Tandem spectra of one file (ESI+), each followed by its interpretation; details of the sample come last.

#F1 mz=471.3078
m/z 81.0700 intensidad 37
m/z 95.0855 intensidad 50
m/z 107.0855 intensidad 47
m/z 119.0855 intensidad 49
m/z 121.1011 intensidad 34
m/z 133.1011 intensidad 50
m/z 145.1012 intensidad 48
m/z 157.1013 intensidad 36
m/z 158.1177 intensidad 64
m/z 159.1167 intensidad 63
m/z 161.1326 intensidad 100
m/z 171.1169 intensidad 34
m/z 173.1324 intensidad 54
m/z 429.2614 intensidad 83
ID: Best ion formula, uncertain: C29H43O5+. Estimated probability 0.87. RT = 215 s.
Assigned peaks: 81.0700: C6H9+; 95.0855: C7H11+; 107.0855: C8H11+; 119.0855: C9H11+; 121.1011: C9H13+; 133.1011: C10H13+; 145.1012: C11H13+; 157.1013: C12H13+; 159.1167: C12H15+; 161.1326: C12H17+; 171.1169: C13H15+; 173.1324: C13H17+; 429.2614: C26H37O5+ (loss of C3H6)

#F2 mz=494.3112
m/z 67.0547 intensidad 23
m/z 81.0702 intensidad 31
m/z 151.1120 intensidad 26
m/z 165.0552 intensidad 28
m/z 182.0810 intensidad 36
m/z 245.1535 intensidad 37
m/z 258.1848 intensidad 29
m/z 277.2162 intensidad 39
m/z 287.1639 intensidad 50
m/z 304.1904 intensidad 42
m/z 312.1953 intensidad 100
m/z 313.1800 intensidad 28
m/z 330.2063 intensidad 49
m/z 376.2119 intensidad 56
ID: Likely formula C27H43NO7 ([M+H]+, ion C27H44NO7+). This scan alone may not settle the call. Estimated probability 0.82. RT = 217 s.
Assigned peaks: 67.0547: C5H7+; 81.0702: C6H9+; 151.1120: C10H15O+; 165.0552: C9H9O3+; 182.0810: C9H12NO3+; 245.1535: C16H21O2+; 258.1848: C17H24NO+; 277.2162: C18H29O2+; 287.1639: C18H23O3+; 304.1904: C18H26NO3+; 312.1953: C17H28O5+•; 330.2063: C20H28NO3+; 376.2119: C21H30NO5+

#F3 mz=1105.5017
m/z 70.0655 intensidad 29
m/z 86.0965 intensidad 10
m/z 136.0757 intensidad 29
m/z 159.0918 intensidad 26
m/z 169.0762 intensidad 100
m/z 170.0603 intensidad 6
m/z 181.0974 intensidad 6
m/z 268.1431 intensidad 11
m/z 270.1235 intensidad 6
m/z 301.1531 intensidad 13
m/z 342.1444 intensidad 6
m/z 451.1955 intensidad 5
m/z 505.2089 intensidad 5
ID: Low-mass fragments fit 159.0918 C10H11N2+, 86.0965 C5H12N+, 70.0655 C4H8N+. Often a marker: 159.0918 (tryptophan immonium), 70.0655 (proline immonium); isomers are possible. RT = 221 s

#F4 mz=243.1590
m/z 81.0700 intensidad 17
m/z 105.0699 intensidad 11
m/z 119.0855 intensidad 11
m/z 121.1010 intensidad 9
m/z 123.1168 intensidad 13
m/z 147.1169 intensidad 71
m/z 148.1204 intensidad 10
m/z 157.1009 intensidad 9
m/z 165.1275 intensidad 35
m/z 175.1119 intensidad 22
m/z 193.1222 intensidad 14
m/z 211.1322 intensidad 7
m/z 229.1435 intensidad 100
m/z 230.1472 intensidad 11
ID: A weak lead: FA 12:2;O2 methyl ester, C13H22O4, [M+H]+. Estimated probability 0.54. RT = 213 s.
Assigned peaks: 81.0700: C6H9+; 105.0699: C8H9+; 119.0855: C9H11+; 121.1010: C9H13+; 123.1168: C9H15+; 147.1169: C11H15+ (loss of C2H8O4); 157.1009: C12H13+ (loss of CH10O4); 165.1275: C11H17O+ (loss of C2H6O3); 175.1119: C12H15O+ (loss of CH8O3); 193.1222: C12H17O2+ (loss of CH6O2); 211.1322: C12H19O3+ (loss of CH4O); 229.1435: C12H21O4+ (loss of CH2)

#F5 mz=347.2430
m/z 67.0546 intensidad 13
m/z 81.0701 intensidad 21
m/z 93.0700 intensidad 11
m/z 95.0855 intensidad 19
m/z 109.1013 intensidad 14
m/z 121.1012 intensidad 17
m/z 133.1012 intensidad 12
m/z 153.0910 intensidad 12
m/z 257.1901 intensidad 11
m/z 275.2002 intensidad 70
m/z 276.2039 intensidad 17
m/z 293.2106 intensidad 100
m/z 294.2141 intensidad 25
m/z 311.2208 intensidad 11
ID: Likely formula C18H34O6 ([M+H]+, ion C18H35O6+). Estimated probability 1.00. RT = 222 s.
Chance of each structure for C18H34O6 [M+H]+: Phloionic acid, O=C(O)CCCCCCCC(O)C(O)CCCCCCCC(=O)O 0.30; something else 0.70
Assigned peaks: 67.0546: C5H7+; 81.0701: C6H9+; 93.0700: C7H9+; 95.0855: C7H11+; 109.1013: C8H13+; 121.1012: C9H13+; 133.1012: C10H13+; 153.0910: C9H13O2+; 257.1901: C18H25O+ (loss of H10O5); 275.2002: C18H27O2+ (loss of H8O4); 293.2106: C18H29O3+ (loss of 3 H2O); 311.2208: C18H31O4+ (loss of 2 H2O)

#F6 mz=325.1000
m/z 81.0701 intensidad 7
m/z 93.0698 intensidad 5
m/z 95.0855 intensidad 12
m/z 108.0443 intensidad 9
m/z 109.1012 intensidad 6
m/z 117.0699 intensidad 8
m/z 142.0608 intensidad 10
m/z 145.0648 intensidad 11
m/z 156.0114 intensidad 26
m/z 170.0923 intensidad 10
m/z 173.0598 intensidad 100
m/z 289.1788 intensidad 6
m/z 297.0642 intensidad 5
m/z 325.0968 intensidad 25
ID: Low-mass fragments fit 117.0699 C9H9+, 109.1012 C8H13+, 95.0855 C7H11+, 81.0701 C6H9+. RT = 213 s

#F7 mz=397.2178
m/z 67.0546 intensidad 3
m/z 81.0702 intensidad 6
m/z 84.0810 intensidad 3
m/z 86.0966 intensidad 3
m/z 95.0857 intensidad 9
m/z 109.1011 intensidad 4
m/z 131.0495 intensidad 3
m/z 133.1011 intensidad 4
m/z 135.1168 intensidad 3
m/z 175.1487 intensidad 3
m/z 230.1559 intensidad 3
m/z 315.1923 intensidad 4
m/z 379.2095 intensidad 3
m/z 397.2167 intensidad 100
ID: Mass differences fit H2O to 379.2095. Candidate ion formulas, none certain: C16H33N2O9+ 0.61. The first would be C16H32N2O9 as [M+H]+. Assuming C16H33N2O9+: main product ions: 379.2095 C16H31N2O8+, 315.1923 C15H27N2O5+, 230.1559 C15H20NO+, 175.1487 C13H19+, 135.1168 C10H15+, 133.1011 C10H13+, 131.0495 C9H7O+, 109.1011 C8H13+, 95.0857 C7H11+, 86.0966 C5H12N+, 84.0810 C5H10N+, 81.0702 C6H9+, 67.0546 C5H7+. RT = 213 s

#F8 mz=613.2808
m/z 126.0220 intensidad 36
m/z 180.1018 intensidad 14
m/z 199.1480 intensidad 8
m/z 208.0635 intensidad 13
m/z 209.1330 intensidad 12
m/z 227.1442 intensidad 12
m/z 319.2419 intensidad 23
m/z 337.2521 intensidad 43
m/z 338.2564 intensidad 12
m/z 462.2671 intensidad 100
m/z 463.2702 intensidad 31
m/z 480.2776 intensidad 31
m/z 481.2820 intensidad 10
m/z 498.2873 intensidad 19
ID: [M+NH4]+ of C26H45NO10S2; a weak lead is 3-Sulfocholyltaurine, CC(CCC(=O)NCCS(=O)(=O)O)C1CCC2C3C(O)CC4CC(OS(=O)(=O)O)CCC4(C)C3CC(O)C12C or something close to it. Estimated probability 0.52. RT = 216 s.
Chance of each structure for C26H45NO10S2 [M+NH4]+: 3-Sulfocholyltaurine, CC(CCC(=O)NCCS(=O)(=O)O)C1CCC2C3C(O)CC4CC(OS(=O)(=O)O)CCC4(C)C3CC(O)C12C 0.28; CC(CCC(=O)NCCS(=O)(=O)O)C1CCC2C3C(OS(=O)(=O)O)CC4CC(O)CCC4(C)C3CC(O)C12C 0.14; CC(CCC(=O)NCCS(=O)(=O)O)C1CCC2C3C(O)CC4CC(O)CCC4(C)C3CC(OS(=O)(=O)O)C12C (in silico) 0.03; something else 0.55
Assigned peaks: 126.0220: C2H8NO3S+; 180.1018: C10H14NO2+; 199.1480: C15H19+; 208.0635: C7H14NO4S+; 227.1442: C16H19O+; 462.2671: C22H40NO9+; 480.2776: C22H42NO10+

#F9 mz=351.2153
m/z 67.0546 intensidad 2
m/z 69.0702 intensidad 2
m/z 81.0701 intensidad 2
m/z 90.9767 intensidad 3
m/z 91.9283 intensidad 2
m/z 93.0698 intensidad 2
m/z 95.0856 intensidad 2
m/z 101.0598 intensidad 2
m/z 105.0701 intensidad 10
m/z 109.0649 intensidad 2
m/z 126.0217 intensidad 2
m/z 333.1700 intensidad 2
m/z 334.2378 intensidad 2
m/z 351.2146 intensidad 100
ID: Best ion formula, uncertain: C20H31O5+. Estimated probability 0.70. RT = 220 s.
Assigned peaks: 67.0546: C5H7+; 69.0702: C5H9+; 81.0701: C6H9+; 93.0698: C7H9+; 95.0856: C7H11+; 101.0598: C5H9O2+; 105.0701: C8H9+; 109.0649: C7H9O+; 351.2146: precursor

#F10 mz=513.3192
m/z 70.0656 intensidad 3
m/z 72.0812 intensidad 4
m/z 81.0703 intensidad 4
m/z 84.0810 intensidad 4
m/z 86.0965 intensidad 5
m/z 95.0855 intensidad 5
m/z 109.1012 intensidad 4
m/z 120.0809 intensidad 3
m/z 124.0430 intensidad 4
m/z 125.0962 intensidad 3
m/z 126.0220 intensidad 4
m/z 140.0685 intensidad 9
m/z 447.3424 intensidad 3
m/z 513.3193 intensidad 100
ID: Low-mass fragments fit 120.0809 C8H10N+, 109.1012 C8H13+, 95.0855 C7H11+, 86.0965 C5H12N+, 84.0810 C5H10N+, 81.0703 C6H9+, 72.0812 C4H10N+, 70.0656 C4H8N+. Often a marker: 120.0809 (phenylalanine immonium), 86.0965 (leucine or isoleucine immonium), 84.0810 (lysine or pipecolate immonium); isomers are possible. RT = 219 s

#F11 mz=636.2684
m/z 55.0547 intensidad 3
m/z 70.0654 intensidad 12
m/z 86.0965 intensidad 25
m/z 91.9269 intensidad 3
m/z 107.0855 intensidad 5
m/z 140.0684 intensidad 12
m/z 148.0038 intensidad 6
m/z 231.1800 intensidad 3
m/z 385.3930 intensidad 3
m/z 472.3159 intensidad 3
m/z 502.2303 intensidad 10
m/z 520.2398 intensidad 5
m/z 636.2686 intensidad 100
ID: Low-mass fragments fit 107.0855 C8H11+, 86.0965 C5H12N+, 70.0654 C4H8N+, 55.0547 C4H7+. Often a marker: 86.0965 (leucine or isoleucine immonium), 70.0654 (proline immonium); isomers are possible. RT = 214 s

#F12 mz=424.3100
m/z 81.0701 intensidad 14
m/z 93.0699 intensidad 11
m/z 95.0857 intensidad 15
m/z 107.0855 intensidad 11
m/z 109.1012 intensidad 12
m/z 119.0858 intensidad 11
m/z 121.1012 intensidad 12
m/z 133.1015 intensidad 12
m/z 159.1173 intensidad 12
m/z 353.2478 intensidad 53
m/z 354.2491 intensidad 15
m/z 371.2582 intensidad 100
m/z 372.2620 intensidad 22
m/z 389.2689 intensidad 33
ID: Low-mass fragments fit 159.1173 C12H15+, 133.1015 C10H13+, 121.1012 C9H13+, 119.0858 C9H11+, 109.1012 C8H13+, 107.0855 C8H11+, 95.0857 C7H11+, 93.0699 C7H9+, 81.0701 C6H9+. RT = 218 s

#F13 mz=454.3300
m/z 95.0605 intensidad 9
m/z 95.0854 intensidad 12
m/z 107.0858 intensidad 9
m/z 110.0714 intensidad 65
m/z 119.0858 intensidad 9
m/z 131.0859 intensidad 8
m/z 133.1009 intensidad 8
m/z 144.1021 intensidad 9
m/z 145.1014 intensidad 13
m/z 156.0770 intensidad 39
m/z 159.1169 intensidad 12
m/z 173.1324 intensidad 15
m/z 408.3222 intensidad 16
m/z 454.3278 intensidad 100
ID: Low-mass fragments fit 173.1324 C13H17+, 159.1169 C12H15+, 145.1014 C11H13+, 133.1009 C10H13+, 131.0859 C10H11+, 119.0858 C9H11+, 107.0858 C8H11+, 95.0854 C7H11+, 95.0605 C5H7N2+. Candidate ion formulas, none certain: C24H44N3O5+ 0.20. RT = 220 s

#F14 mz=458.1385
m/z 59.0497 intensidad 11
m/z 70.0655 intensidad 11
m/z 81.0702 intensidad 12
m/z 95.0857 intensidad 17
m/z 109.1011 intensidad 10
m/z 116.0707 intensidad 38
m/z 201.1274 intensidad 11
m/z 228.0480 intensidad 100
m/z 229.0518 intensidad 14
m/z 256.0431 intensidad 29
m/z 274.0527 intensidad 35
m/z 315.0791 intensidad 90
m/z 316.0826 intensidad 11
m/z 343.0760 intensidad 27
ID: Low-mass fragments fit 116.0707 C5H10NO2+, 109.1011 C8H13+, 95.0857 C7H11+, 81.0702 C6H9+, 70.0655 C4H8N+, 59.0497 C3H7O+. Candidate ion formulas, none certain: C22H24N3O6S+ 0.22. RT = 220 s

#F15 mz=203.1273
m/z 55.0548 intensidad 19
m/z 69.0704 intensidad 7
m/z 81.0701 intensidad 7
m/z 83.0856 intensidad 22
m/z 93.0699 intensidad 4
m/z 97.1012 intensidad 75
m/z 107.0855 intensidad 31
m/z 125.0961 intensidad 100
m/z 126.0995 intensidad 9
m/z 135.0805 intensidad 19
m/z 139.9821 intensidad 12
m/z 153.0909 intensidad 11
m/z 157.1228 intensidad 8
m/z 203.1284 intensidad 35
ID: Tentatively COC(=O)CCCCCCCC(=O)O (C10H18O4, [M+H]+). Estimated probability 0.66. RT = 215 s.
Chance of each structure for C10H18O4 [M+H]+: COC(=O)CCCCCCCC(=O)O 0.66; Sebacic acid, O=C(O)CCCCCCCCC(=O)O 0.09; something else 0.25
Assigned peaks: 55.0548: C4H7+; 69.0704: C5H9+; 81.0701: C6H9+; 83.0856: C6H11+; 93.0699: C7H9+; 97.1012: C7H13+; 107.0855: C8H11+ (loss of C2H8O4); 125.0961: C8H13O+ (loss of C2H6O3); 135.0805: C9H11O+ (loss of CH8O3); 153.0909: C9H13O2+ (loss of CH6O2); 157.1228: C9H17O2+ (loss of CH2O2); 203.1284: precursor

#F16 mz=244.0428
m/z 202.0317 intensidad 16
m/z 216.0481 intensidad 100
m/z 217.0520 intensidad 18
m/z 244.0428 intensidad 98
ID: Likely formula C13H9NO2S ([M+H]+, ion C13H10NO2S+). Estimated probability 0.71. RT = 220 s.
Assigned peaks: 202.0317: C11H8NOS+ (loss of C2H2O); 216.0481: C12H10NOS+ (loss of CO); 244.0428: precursor

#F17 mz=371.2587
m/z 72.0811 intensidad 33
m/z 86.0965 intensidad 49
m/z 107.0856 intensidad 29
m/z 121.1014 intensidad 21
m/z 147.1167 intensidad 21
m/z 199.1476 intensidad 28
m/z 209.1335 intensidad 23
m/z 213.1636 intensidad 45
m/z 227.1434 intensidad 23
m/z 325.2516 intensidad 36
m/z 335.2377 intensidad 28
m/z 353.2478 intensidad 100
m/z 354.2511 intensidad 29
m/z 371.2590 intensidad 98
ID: Mass differences fit H2O to 353.2478, 2 H2O to 335.2377, CH2O2 to 325.2516. Low-mass fragments fit 147.1167 C11H15+, 121.1014 C9H13+, 107.0856 C8H11+, 86.0965 C5H12N+, 72.0811 C4H10N+. Often a marker: 86.0965 (leucine or isoleucine immonium); isomers are possible. RT = 216 s

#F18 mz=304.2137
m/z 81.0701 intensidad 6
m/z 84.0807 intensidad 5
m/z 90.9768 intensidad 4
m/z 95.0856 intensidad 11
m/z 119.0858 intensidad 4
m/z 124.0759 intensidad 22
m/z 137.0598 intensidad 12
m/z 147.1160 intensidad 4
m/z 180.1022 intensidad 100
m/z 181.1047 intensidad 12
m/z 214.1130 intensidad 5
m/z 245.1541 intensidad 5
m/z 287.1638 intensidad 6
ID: Low-mass fragments fit 95.0856 C7H11+, 84.0807 C5H10N+, 81.0701 C6H9+. RT = 218 s

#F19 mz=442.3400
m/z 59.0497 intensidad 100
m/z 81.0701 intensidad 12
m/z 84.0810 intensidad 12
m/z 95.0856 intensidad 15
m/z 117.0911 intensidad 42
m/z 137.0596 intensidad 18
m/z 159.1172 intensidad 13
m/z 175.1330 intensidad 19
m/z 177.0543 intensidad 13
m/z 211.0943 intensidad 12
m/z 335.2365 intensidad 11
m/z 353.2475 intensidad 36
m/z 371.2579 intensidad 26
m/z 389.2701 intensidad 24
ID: Likely PPG (7), CC(O)COC(C)COC(C)COC(C)COC(C)COC(C)COC(C)CO (C21H44O8, [M+NH4]+). This scan alone may not settle the call. Estimated probability 0.76. RT = 221 s.
Chance of each structure for C21H44O8 [M+NH4]+: PPG (7), CC(O)COC(C)COC(C)COC(C)COC(C)COC(C)COC(C)CO 0.76; something else 0.24
Assigned peaks: 59.0497: C3H7O+; 81.0701: C6H9+; 95.0856: C7H11+; 117.0911: C6H13O2+; 137.0596: C8H9O2+; 159.1172: C12H15+; 175.1330: C9H19O3+

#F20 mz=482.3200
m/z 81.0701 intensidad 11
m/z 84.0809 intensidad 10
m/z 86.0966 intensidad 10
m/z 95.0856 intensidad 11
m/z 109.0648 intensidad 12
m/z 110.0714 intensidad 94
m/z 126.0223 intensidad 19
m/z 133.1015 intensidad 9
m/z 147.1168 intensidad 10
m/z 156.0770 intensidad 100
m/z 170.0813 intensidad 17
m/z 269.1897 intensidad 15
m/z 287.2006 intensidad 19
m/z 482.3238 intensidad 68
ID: Low-mass fragments fit 147.1168 C11H15+, 133.1015 C10H13+, 95.0856 C7H11+, 86.0966 C5H12N+, 84.0809 C5H10N+, 81.0701 C6H9+. Candidate ion formulas, none certain: C25H44N3O6+ 0.21. RT = 208 s

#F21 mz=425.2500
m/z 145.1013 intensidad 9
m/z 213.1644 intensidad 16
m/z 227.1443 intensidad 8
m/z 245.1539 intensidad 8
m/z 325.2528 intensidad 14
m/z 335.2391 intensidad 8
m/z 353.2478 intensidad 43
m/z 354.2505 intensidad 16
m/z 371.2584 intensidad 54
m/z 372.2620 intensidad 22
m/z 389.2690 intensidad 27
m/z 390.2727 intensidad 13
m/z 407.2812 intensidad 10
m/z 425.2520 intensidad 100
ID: Best ion formula, uncertain: C23H37O7+. This scan alone may not settle the call. Much of the strong signal is not assigned to this ion. RT = 215 s

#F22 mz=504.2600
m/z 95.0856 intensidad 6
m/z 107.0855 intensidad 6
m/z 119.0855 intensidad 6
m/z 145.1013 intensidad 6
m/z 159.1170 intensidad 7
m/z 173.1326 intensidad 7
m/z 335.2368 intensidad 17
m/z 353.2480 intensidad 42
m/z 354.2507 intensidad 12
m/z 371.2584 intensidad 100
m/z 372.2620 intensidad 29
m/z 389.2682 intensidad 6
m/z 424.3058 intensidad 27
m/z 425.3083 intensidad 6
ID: Best ion formula, uncertain: C24H42NO8S+. RT = 219 s

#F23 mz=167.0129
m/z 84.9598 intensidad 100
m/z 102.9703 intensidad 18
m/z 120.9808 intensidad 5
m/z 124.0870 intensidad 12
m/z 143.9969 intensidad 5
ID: Likely inorganic or metal-containing ion. Estimated probability 0.80. RT = 209 s

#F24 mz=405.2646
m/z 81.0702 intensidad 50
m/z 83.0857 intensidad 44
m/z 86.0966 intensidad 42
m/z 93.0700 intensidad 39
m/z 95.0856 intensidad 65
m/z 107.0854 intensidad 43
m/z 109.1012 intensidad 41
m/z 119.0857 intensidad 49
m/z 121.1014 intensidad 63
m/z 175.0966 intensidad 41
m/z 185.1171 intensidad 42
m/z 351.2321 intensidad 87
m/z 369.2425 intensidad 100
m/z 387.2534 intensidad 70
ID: Mass differences fit H2O to 387.2534, 2 H2O to 369.2425, 3 H2O to 351.2321. Low-mass fragments fit 121.1014 C9H13+, 119.0857 C9H11+, 109.1012 C8H13+, 107.0854 C8H11+, 95.0856 C7H11+, 93.0700 C7H9+, 86.0966 C5H12N+, 83.0857 C6H11+, 81.0702 C6H9+. Often a marker: 86.0966 (leucine or isoleucine immonium); isomers are possible. RT = 208 s

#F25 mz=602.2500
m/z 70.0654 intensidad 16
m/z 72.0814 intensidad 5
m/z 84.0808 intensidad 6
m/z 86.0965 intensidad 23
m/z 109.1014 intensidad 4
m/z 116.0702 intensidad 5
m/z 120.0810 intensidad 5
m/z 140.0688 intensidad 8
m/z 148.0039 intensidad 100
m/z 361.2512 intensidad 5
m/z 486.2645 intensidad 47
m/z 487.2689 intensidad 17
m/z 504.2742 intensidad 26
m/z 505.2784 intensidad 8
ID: Mass differences fit H3PO4 to 504.2742. Low-mass fragments fit 120.0810 C8H10N+, 116.0702 C5H10NO2+, 86.0965 C5H12N+, 84.0808 C5H10N+, 70.0654 C4H8N+. Often a marker: 86.0965 (leucine or isoleucine immonium), 70.0654 (proline immonium); isomers are possible. RT = 214 s

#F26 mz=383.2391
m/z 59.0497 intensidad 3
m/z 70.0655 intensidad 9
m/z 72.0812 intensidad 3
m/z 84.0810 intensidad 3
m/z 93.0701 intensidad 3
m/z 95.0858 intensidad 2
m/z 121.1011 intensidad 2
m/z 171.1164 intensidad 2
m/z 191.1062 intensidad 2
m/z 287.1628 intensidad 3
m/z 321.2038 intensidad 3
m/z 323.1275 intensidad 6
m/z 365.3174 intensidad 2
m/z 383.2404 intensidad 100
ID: Low-mass fragments fit 121.1011 C9H13+, 95.0858 C7H11+, 93.0701 C7H9+, 84.0810 C5H10N+, 72.0812 C4H10N+, 70.0655 C4H8N+, 59.0497 C3H7O+. Often a marker: 84.0810 (lysine or pipecolate immonium), 70.0655 (proline immonium); isomers are possible. RT = 208 s

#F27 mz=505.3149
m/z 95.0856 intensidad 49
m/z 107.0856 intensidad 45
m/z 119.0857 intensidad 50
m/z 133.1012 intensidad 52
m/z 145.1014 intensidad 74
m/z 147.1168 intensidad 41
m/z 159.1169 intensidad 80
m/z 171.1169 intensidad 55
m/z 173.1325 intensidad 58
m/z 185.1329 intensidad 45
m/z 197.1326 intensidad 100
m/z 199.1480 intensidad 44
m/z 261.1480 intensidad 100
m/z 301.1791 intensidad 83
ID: Likely formula C29H44O7 ([M+H]+, ion C29H45O7+). Estimated probability 0.71. RT = 209 s.
Chance of each structure for C29H44O7 [M+H]+: COC(=O)CCC(C)C1CCC2C3C(OC(C)=O)CC4CC(OC(C)=O)CCC4(C)C3CC(=O)C12C 0.05; COC(=O)CCC(C)C1CCC2C3C(OC(C)=O)CC4C(OC(C)=O)C(=O)CCC4(C)C3CCC12C 0.04; COC(=O)CCC(C)C1CCC2C3CCC4CC(OC(C)=O)CCC4(C)C3C(=O)C(OC(C)=O)C12C 0.04; something else 0.87
Assigned peaks: 95.0856: C7H11+; 107.0856: C8H11+; 119.0857: C9H11+; 133.1012: C10H13+; 145.1014: C11H13+; 147.1168: C11H15+; 159.1169: C12H15+; 171.1169: C13H15+; 173.1325: C13H17+; 185.1329: C14H17+; 197.1326: C15H17+; 199.1480: C15H19+; 261.1480: C16H21O3+; 301.1791: C19H25O3+

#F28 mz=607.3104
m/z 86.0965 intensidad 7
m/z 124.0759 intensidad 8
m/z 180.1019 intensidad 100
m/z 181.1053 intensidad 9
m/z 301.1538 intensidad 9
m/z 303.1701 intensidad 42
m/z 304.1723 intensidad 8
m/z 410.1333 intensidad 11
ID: Likely formula C33H42N4O7 ([M+H]+, ion C33H43N4O7+). Estimated probability 0.87. RT = 211 s.
Assigned peaks: 86.0965: C5H12N+; 124.0759: C7H10NO+; 180.1019: C10H14NO2+; 301.1538: C17H21N2O3+; 303.1701: C17H23N2O3+; 410.1333: C21H20N3O6+

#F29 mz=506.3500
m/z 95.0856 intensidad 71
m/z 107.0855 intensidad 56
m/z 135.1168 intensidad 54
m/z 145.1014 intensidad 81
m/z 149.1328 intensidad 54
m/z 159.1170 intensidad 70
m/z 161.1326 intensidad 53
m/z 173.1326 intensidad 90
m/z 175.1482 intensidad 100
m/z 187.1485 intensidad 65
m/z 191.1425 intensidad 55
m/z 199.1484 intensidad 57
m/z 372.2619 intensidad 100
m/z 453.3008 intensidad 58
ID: Low-mass fragments fit 173.1326 C13H17+, 161.1326 C12H17+, 159.1170 C12H15+, 149.1328 C11H17+, 145.1014 C11H13+, 135.1168 C10H15+, 107.0855 C8H11+, 95.0856 C7H11+. RT = 221 s

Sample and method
Organism: Mus musculus
Instrument: Q Exactive
Preparation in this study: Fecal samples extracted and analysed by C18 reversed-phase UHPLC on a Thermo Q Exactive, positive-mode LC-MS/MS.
Sample: treatment: control (no sleep disruption); medium: regular chow diet; latitude and longitude as deposited: 42.06 N, 87.67 W; time: day 4 of sleep disruption; strain: C57BL/6N; method: C18 RP UHPLC, Q Exactive, positive mode; material: feces
Study: ONR MouseStudy
Tags: Sleep Disruption
